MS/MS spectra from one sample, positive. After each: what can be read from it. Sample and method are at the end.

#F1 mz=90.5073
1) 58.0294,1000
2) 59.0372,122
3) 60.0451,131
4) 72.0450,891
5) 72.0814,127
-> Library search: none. Formula: undetermined. RT 18.1 min.

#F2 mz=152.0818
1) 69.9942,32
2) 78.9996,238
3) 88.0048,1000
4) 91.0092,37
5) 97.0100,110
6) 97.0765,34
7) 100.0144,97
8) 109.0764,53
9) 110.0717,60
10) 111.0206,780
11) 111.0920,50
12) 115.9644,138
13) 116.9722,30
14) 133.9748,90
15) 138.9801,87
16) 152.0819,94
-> The ion is C7H10N3O+. This ion alone may not settle the call. Much of the strong signal is not assigned to this ion. RT 18.1 min.

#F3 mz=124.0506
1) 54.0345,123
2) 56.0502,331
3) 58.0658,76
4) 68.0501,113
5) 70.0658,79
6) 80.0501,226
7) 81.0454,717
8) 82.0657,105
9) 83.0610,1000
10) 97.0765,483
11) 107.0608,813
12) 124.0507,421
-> Likely formula C5H5N3O ([M+H]+, ion C5H6N3O+). RT 18.1 min.

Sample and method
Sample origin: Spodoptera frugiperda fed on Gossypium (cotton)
Mass spectrometer: Q Exactive
Preparation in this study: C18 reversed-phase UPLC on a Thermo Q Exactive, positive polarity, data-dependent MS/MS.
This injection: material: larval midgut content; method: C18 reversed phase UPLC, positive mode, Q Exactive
Data set: Massive Cotton pos gutcontent faeces
